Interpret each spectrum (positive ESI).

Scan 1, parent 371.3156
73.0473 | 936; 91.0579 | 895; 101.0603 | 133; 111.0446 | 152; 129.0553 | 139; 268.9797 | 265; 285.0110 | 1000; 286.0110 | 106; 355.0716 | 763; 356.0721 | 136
Ion formula C22H43O4+; adduct and structure open. Much of the strong signal is not assigned to this ion. The spectrum may be mixed. Retention time: 418 s. Energy setting: 35.

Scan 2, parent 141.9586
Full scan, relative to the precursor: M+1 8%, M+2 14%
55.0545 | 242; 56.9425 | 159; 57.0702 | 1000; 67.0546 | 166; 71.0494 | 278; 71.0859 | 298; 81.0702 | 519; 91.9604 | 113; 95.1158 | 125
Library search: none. No formula scored well. Retention time: 246 s. Energy setting: 35.

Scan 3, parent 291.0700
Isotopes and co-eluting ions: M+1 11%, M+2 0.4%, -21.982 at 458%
159.0285 | 1000 C5H4N4NaO+; 291.0714 | 77 C10H12N4NaO5+ (precursor)
[M+Na]+ of C10H12N4O5, probably Inosine, O=c1nc[nH]c2c1ncn2C1OC(CO)C(O)C1O. A better scan would help confirm this. Retention time: 232 s. Energy setting: 35.
Possible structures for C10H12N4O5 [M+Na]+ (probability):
- 73% Inosine, O=c1nc[nH]c2c1ncn2C1OC(CO)C(O)C1O
- 5% O=C1N=CN=C2C1C=NN2C1OC(CO)C(O)C1O
- 22% other

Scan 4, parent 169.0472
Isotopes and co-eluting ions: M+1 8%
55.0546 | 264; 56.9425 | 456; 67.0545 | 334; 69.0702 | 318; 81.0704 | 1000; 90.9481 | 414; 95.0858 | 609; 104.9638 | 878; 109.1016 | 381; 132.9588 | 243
C6H10NaO4+; most likely C6H10O4 as [M+Na]+. No structure assigned. Much of the strong signal is not assigned to this ion. Retention time: 225 s. Energy setting: 35.

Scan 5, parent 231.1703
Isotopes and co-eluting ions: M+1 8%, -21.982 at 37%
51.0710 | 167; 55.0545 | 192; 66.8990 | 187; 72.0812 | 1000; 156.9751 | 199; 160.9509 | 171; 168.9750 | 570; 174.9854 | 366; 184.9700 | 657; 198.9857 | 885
C11H23N2O3+; most likely C11H22N2O3 as [M+H]+. No structure assigned. Much of the strong signal is not assigned to this ion. Retention time: 360 s. Energy setting: 35.

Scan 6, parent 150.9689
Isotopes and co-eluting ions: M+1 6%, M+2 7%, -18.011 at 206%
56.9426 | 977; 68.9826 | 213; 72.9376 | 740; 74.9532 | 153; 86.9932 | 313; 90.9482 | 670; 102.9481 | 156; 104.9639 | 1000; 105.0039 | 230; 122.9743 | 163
Reads as iron adduct ion (FeC2H7O4+). Retention time: 206 s. Energy setting: 35.

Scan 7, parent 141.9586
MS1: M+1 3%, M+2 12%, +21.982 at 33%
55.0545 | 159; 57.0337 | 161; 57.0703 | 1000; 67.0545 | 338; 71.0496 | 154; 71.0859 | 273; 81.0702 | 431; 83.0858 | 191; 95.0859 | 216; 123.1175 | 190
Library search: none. No formula scored well. Retention time: 117 s. Energy setting: 35.

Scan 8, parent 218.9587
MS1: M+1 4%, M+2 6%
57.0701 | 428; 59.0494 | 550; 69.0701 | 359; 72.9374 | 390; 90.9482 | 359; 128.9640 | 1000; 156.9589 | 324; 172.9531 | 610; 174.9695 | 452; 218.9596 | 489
Likely inorganic or metal-containing ion. Retention time: 133 s. Energy setting: 35.

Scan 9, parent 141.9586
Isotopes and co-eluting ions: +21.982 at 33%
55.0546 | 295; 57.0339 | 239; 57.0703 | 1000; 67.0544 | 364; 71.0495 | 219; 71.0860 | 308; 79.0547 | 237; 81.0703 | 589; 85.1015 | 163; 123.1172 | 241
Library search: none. No formula scored well. Retention time: 186 s. Energy setting: 35.

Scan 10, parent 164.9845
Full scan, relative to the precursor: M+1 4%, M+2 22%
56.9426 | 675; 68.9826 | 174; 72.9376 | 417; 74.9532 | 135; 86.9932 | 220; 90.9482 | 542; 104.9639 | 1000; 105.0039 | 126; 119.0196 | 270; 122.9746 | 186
Likely inorganic or metal-containing ion. Retention time: 327 s. Energy setting: 35.

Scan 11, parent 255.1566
55.0545 | 162 C4H7+; 57.0701 | 198 C4H9+; 67.0545 | 93 C5H7+; 69.0701 | 207 C5H9+; 81.0706 | 85 C6H9+; 83.0858 | 170 C6H11+; 93.0704 | 103 C7H9+; 97.1016 | 112 C7H13+; 135.1172 | 98 C10H15+; 255.1577 | 1000 C12H24NaO4+ (precursor)
Ion formula probably C12H24NaO4+. This ion alone may not settle the call. The spectrum may be mixed. Retention time: 396 s. Energy setting: 35.

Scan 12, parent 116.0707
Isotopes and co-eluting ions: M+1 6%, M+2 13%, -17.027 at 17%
50.0770 | 146; 56.0497 | 412 C3H6N+ (loss of C2H4O2); 59.0836 | 150; 70.0656 | 869 C4H8N+ (loss of CH2O2); 71.0495 | 225 C4H7O+ (loss of CH3NO); 73.0287 | 199 C3H5O2+ (loss of C2H5N); 84.0448 | 234 C4H6NO+ (loss of CH4O); 88.0763 | 1000 C4H10NO+ (loss of CO); 90.9251 | 164; 116.0711 | 423 C5H10NO2+ (precursor)
C5H10NO2+; most likely C5H9NO2 as [M+H]+. No structure assigned. Retention time: 287 s. Energy setting: 35.

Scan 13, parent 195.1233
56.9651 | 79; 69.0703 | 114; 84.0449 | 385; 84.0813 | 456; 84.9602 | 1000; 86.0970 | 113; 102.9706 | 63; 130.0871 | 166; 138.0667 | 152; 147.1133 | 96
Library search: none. No formula scored well. By mass alone: 147.1133 C6H15N2O2+, 138.0667 C6H8N3O+, 130.0871 C6H12NO2+, 86.0970 C5H12N+, 84.0813 C5H10N+, 84.0449 C4H6NO+. Commonly read as 84.0813 (lysine or pipecolate immonium), 84.0449 (glutamate or glutamine fragment), though other structures fit. The spectrum may be mixed. Retention time: 251 s. Energy setting: 35.

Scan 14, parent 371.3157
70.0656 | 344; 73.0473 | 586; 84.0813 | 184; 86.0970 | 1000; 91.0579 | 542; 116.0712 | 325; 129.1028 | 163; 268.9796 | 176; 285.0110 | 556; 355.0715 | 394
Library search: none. No formula scored well. By mass alone: 129.1028 C6H13N2O+, 116.0712 C5H10NO2+, 86.0970 C5H12N+, 84.0813 C5H10N+, 70.0656 C4H8N+. Commonly read as 86.0970 (leucine or isoleucine immonium), 84.0813 (lysine or pipecolate immonium), 70.0656 (proline immonium), though other structures fit. The spectrum may be mixed. Retention time: 349 s. Energy setting: 35.

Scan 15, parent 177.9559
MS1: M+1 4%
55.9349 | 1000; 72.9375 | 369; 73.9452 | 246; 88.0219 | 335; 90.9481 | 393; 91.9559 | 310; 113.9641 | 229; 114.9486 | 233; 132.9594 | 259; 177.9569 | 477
Likely inorganic or metal-containing ion. Retention time: 140 s. Energy setting: 35.

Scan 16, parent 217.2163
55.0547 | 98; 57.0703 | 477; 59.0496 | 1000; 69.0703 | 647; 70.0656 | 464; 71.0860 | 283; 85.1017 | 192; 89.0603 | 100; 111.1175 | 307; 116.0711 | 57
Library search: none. No formula scored well. By mass alone: 89.0603 C4H9O2+, 85.1017 C6H13+, 71.0860 C5H11+, 59.0496 C3H7O+, 57.0703 C4H9+. The spectrum may be mixed. Retention time: 139 s. Energy setting: 35.

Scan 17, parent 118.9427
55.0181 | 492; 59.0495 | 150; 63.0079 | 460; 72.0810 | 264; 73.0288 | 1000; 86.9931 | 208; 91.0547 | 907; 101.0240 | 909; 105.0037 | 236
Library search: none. No formula scored well. Retention time: 128 s. Energy setting: 35.

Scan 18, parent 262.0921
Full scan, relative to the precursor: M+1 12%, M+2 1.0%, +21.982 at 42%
57.0702 | 126 C4H9+; 59.0496 | 389 C3H7O+; 73.0289 | 121 C3H5O2+; 98.0606 | 1000 C5H8NO+; 101.0239 | 209 C4H5O3+; 103.0760 | 114 C5H11O2+; 116.0713 | 255 C5H10NO2+; 138.0556 | 203 C7H8NO2+; 144.0662 | 843 C6H10NO3+; 180.0664 | 205 C9H10NO3+ (loss of CH6O4)
[M+H]+ of C10H15NO7, probably 2-(3-carboxypropanoylamino)hexanedioic acid, O=C(O)CCCC(NC(=O)CCC(=O)O)C(=O)O. Likely class: Carboxylic acids and derivatives. Retention time: 264 s. Energy setting: 35.
Possible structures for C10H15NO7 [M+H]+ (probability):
- 74% 2-(3-carboxypropanoylamino)hexanedioic acid, O=C(O)CCCC(NC(=O)CCC(=O)O)C(=O)O
- 26% other

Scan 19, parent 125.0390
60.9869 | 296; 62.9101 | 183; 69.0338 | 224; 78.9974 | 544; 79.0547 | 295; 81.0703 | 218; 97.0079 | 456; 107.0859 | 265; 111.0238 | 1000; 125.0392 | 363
Reads as aluminium adduct ion (AlC2H10O4+). A better scan would help confirm this. The spectrum may be mixed. Retention time: 456 s. Energy setting: 35.

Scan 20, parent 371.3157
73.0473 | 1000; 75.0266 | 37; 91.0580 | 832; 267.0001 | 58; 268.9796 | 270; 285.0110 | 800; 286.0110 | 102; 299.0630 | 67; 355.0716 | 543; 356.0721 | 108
Ion formula probably C22H43O4+. The call may need more than this one scan. Much of the strong signal is not assigned to this ion. The spectrum may be mixed. Retention time: 202 s. Energy setting: 35.

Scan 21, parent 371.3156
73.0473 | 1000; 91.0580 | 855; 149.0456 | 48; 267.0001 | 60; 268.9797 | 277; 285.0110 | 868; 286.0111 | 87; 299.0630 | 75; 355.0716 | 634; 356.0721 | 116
Ion formula probably C22H43O4+. The call may need more than this one scan. Much of the strong signal is not assigned to this ion. The spectrum may be mixed. Retention time: 114 s. Energy setting: 35.

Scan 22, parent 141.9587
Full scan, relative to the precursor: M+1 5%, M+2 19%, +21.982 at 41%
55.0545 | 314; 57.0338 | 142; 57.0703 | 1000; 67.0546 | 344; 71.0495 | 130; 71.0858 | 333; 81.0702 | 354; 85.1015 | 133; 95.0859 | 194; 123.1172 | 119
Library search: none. No formula scored well. Retention time: 144 s. Energy setting: 35.

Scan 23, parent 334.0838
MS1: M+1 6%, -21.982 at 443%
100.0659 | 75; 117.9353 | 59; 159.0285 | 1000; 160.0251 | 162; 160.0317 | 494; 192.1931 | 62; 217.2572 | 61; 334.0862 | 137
Ion formula C12H14N4NaO6+; adduct and structure open. The selected precursor is its M+1 isotope peak. Retention time: 312 s. Energy setting: 35.

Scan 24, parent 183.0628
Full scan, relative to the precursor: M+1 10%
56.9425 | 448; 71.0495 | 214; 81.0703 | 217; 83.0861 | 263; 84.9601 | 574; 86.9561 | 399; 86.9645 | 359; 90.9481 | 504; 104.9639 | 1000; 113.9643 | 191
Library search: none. No formula scored well. By mass alone: 83.0861 C6H11+, 81.0703 C6H9+, 71.0495 C4H7O+. Retention time: 469 s. Energy setting: 35.

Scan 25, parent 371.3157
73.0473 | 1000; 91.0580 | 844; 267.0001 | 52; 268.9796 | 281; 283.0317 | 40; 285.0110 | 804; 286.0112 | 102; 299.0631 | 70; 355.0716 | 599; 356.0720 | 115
Ion formula probably C22H43O4+. The call may need more than this one scan. Much of the strong signal is not assigned to this ion. The spectrum may be mixed. Retention time: 154 s. Energy setting: 35.

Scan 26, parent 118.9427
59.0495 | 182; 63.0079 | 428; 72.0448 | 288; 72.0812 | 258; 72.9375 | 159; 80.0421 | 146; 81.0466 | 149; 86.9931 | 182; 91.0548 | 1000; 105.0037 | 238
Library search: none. No formula scored well. Mass differences fit CH2O2 to 72.9375. Retention time: 186 s. Energy setting: 35.

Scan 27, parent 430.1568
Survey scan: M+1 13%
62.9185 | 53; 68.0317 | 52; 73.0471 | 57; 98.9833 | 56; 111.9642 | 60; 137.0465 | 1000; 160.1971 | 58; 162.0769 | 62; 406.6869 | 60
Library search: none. Candidate ion formulas, none certain: C16H24N5O9+ 0.14. By mass alone: 162.0769 C6H12NO4+, 137.0465 C5H5N4O+. Retention time: 236 s. Energy setting: 35.

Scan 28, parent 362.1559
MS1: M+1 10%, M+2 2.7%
72.0813 | 410 C4H10N+; 84.0449 | 84 C4H6NO+; 108.0052 | 60; 127.0870 | 73 C6H11N2O+; 130.0508 | 85 C5H8NO3+; 142.0868 | 240 C7H12NO2+; 148.0611 | 262 C5H10NO4+; 169.0982 | 66 C8H13N2O2+; 187.1086 | 1000 C8H15N2O3+; 215.1033 | 119 C9H15N2O4+
[M+H]+ of C14H23N3O8; a weak lead is Asp-Val-Glu, CC(C)C(NC(=O)C(N)CC(=O)O)C(=O)NC(CCC(=O)O)C(=O)O or something close to it. Likely class: Polypeptides. Retention time: 249 s. Energy setting: 35.
Possible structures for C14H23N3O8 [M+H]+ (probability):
- 42% Asp-Val-Glu, CC(C)C(NC(=O)C(N)CC(=O)O)C(=O)NC(CCC(=O)O)C(=O)O
- 7% Val-Asp-Glu, CC(C)C(N)C(=O)NC(CC(=O)O)C(=O)NC(CCC(=O)O)C(=O)O
- 51% other

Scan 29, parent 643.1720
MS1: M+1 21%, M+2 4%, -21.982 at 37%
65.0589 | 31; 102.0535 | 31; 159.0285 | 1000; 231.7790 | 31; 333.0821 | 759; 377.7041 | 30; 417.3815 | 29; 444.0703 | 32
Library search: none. Candidate ion formulas, none certain: C23H32N4NaO16+ 0.09. Retention time: 312 s. Energy setting: 35.

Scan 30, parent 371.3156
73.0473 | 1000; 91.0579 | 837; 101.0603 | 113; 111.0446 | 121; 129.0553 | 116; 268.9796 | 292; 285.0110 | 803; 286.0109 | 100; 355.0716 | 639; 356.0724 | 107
Ion formula C22H43O4+; adduct and structure open. Much of the strong signal is not assigned to this ion. The spectrum may be mixed. Retention time: 376 s. Energy setting: 35.

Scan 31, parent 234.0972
57.0338 | 96 C3H5O+; 57.0703 | 335 C4H9+; 59.0496 | 878 C3H7O+; 69.0701 | 23; 71.0860 | 361 C5H11+; 73.0289 | 1000 C3H5O2+; 85.1018 | 226 C6H13+; 182.1166 | 28; 188.0924 | 259 C8H14NO4+ (loss of CH2O2); 234.0986 | 81 C9H16NO6+ (precursor)
Ion formula probably C9H16NO6+. The spectrum may be mixed. Retention time: 222 s. Energy setting: 35.

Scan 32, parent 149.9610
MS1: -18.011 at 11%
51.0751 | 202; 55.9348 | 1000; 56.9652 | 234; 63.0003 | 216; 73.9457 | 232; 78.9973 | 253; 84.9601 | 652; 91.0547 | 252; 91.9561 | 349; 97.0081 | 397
Likely inorganic or metal-containing ion. Retention time: 159 s. Energy setting: 35.

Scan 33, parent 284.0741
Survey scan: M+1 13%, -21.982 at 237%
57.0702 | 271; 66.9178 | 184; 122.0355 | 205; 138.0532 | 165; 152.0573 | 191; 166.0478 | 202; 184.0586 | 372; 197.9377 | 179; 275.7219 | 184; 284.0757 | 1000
Ion formula C10H15NNaO7+; adduct and structure open. This ion alone may not settle the call. Retention time: 266 s. Energy setting: 35.

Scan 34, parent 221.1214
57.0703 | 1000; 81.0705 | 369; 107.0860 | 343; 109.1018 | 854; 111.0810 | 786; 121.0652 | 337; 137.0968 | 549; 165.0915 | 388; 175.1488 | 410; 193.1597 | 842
[M+H]+ of C9H17NO5, probably pantothenic acid, CC(C)(CO)C(O)C(=O)NCCC(=O)O. The selected precursor is its M+1 isotope peak. The spectrum may be mixed. Retention time: 298 s. Energy setting: 35.

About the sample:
Species: Vibrio cholerae
MS platform: Thermo Fusion Orbitrap
This injection: material: bacterial cells; genotype: wild type; strain: N16961 background; method: rp pos; sample source: Bacterial origin
Title: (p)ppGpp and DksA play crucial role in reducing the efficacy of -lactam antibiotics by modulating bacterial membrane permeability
